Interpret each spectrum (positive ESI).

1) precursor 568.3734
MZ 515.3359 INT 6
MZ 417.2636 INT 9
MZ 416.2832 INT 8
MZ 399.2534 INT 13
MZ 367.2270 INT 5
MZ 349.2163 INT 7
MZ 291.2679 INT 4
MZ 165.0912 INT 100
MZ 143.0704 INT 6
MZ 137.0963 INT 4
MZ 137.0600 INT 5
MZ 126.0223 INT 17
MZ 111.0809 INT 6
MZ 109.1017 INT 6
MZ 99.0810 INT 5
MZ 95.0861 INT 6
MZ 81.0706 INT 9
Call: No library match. No confident formula. Low-mass fragments fit 111.0809 C7H11O+, 109.1017 C8H13+, 95.0861 C7H11+, 81.0706 C6H9+. It comes off at 10.0 min.

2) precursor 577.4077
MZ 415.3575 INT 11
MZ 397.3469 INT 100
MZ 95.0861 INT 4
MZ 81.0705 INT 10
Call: Ion C34H57O7+, likely [M+H]+ of C34H56O7; structure open. Class: Steroids and steroid derivatives. A better scan would help confirm this. Estimated probability 0.87. It comes off at 10.1 min.
Candidates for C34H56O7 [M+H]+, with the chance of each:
- CC(C)C(C)CCC(C)C1CCC2C3C(=O)C=C4CC(OC5OC(CO)C(O)C(O)C5O)CCC4(C)C3CCC12C (in silico): 0.09
- CC(C)C(C)CCC(C)C1CCC2C3CC=C4CC(OC5OC(CO)C(O)C(O)C5O)CCC4(C)C3C(=O)CC12C: 0.03
- not listed: 0.88
Assigned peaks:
- m/z 81.0705 C6H9+
- m/z 95.0861 C7H11+
- m/z 397.3469 C28H45O+ (loss of C6H12O6)
- m/z 415.3575 C28H47O2+ (loss of C6H10O5)

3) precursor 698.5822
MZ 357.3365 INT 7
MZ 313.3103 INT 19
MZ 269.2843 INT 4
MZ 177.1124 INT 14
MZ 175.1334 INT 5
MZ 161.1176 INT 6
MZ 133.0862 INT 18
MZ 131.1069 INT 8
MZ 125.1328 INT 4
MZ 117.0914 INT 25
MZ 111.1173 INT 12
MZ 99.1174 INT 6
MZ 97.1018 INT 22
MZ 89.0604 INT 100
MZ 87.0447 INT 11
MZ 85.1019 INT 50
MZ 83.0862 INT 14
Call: Ion C37H80NO10+, likely [M+NH4]+ of C37H76O10; structure open. Class: Organooxygen compounds. Estimated probability 0.79. It comes off at 11.0 min.
Candidates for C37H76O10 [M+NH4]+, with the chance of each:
- CCCCCCCCCCCCCCOCC(C)OCC(C)OCC(C)OCC(C)OCC(C)OCCOCCOCCOCCO: 0.10
- not listed: 0.90
Assigned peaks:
- m/z 83.0862 C6H11+
- m/z 85.1019 C6H13+
- m/z 87.0447 C4H7O2+
- m/z 97.1018 C7H13+
- m/z 99.1174 C7H15+
- m/z 111.1173 C8H15+
- m/z 117.0914 C6H13O2+
- m/z 125.1328 C9H17+
- m/z 131.1069 C7H15O2+
- m/z 161.1176 C8H17O3+
- m/z 175.1334 C9H19O3+
- m/z 269.2843 C18H37O+
- m/z 313.3103 C20H41O2+
- m/z 357.3365 C22H45O3+

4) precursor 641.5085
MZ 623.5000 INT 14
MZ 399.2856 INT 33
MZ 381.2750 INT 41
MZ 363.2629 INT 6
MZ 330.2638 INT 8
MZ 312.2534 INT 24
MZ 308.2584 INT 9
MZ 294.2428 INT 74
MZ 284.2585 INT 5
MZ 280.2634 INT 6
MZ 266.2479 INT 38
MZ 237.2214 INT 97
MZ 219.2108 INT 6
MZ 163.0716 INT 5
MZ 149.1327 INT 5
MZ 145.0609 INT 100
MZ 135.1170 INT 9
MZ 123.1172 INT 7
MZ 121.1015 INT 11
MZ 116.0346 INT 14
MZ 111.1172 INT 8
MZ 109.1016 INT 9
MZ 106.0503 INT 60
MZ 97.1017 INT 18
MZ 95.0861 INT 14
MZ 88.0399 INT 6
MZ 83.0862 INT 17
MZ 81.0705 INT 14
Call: Ion C36H69N2O7+, likely [M+H]+ of C36H68N2O7; structure open. Estimated probability 0.99. It comes off at 11.6 min.
Candidates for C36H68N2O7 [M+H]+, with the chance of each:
- CC(C)CCCCCCCCCCCC(=O)OC(CCCCCCCCCCC(C)C)CC(=O)NCC(=O)NC(CO)C(=O)O: 0.10
- Topostin D (D640), CCCCCCCCCCCCCC(CC(=O)NCC(=O)NC(CO)C(=O)O)OC(=O)CCCCCCCCCCCC(C)C: 0.08
- not listed: 0.82
Assigned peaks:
- m/z 81.0705 C6H9+
- m/z 83.0862 C6H11+
- m/z 88.0399 C3H6NO2+
- m/z 95.0861 C7H11+
- m/z 97.1017 C7H13+
- m/z 106.0503 C3H8NO3+
- m/z 109.1016 C8H13+
- m/z 111.1172 C8H15+
- m/z 116.0346 C4H6NO3+
- m/z 121.1015 C9H13+
- m/z 123.1172 C9H15+
- m/z 135.1170 C10H15+
- m/z 145.0609 C5H9N2O3+
- m/z 149.1327 C11H17+
- m/z 163.0716 C5H11N2O4+
- m/z 219.2108 C16H27+
- m/z 237.2214 C16H29O+
- m/z 266.2479 C17H32NO+
- m/z 280.2634 C18H34NO+
- m/z 284.2585 C17H34NO2+
- m/z 294.2428 C18H32NO2+
- m/z 308.2584 C19H34NO2+
- m/z 312.2534 C18H34NO3+
- m/z 330.2638 C18H36NO4+
- m/z 381.2750 C21H37N2O4+
- m/z 399.2856 C21H39N2O5+
- m/z 623.5000 C36H67N2O6+ (loss of H2O)

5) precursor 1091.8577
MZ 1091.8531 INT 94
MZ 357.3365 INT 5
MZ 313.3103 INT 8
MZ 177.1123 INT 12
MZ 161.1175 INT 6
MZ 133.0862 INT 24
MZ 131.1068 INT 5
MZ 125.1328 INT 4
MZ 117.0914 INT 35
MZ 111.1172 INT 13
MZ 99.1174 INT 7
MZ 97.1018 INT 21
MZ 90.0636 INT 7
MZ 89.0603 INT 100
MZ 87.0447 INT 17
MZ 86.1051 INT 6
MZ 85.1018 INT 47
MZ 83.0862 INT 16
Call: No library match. No confident formula. Low-mass fragments fit 161.1175 C8H17O3+, 133.0862 C6H13O3+, 117.0914 C6H13O2+, 111.1172 C8H15+, 99.1174 C7H15+, 97.1018 C7H13+, 89.0603 C4H9O2+, 87.0447 C4H7O2+, 85.1018 C6H13+, 83.0862 C6H11+. Commonly read as 133.0862 (polyethylene glycol unit), 89.0603 (polyethylene glycol unit), though other structures fit. It comes off at 12.0 min.

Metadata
Sample origin: Mus musculus
MS platform: Q Exactive
Study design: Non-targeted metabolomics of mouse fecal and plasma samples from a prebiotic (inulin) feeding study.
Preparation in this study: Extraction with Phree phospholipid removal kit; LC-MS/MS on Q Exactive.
Treatment: inulin prebiotic
Material: feces
Extract: Phree phospholipid removal kit
Study: Plasma and Fecal Samples
